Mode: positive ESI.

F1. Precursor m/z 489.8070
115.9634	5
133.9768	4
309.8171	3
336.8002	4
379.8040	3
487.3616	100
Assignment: Likely inorganic or metal-containing ion. (p = 0.80). RT 11.7 min.

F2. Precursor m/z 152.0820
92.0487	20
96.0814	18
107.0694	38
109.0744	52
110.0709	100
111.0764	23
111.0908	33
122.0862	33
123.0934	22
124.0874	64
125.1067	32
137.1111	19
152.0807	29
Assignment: Composition C7H10N3O+; not identified further. A better scan would help confirm this. RT 12.1 min.

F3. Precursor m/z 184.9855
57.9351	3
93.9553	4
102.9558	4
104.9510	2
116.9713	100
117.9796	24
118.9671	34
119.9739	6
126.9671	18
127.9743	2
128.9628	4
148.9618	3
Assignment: Likely inorganic or metal-containing ion. (p = 0.80). RT 11.8 min.

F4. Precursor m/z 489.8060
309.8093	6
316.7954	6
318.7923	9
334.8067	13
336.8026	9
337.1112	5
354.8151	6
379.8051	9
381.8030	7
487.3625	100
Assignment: Likely inorganic or metal-containing ion. (p = 0.80). RT 12.0 min.

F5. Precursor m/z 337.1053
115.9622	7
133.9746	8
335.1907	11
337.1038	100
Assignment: Tentative composition C27H13+. May be an in-source fragment. RT 11.8 min.

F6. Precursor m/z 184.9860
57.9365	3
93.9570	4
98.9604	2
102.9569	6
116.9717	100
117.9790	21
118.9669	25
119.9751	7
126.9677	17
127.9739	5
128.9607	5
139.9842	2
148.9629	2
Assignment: Likely inorganic or metal-containing ion. (p = 0.80). RT 11.9 min.

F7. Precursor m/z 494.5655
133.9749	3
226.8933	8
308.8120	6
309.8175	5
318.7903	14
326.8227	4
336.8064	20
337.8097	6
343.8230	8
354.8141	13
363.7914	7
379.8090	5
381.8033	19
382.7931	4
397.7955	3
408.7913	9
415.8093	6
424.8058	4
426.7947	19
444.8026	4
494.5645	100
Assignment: Likely inorganic or metal-containing ion. (p = 0.80). RT 11.8 min.

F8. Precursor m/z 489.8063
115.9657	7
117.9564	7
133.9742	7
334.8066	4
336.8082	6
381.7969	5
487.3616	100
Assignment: Likely inorganic or metal-containing ion. A better scan would help confirm this. (p = 0.77). RT 11.7 min.

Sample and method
Species: Homo sapiens
MS platform: maXis
Preparation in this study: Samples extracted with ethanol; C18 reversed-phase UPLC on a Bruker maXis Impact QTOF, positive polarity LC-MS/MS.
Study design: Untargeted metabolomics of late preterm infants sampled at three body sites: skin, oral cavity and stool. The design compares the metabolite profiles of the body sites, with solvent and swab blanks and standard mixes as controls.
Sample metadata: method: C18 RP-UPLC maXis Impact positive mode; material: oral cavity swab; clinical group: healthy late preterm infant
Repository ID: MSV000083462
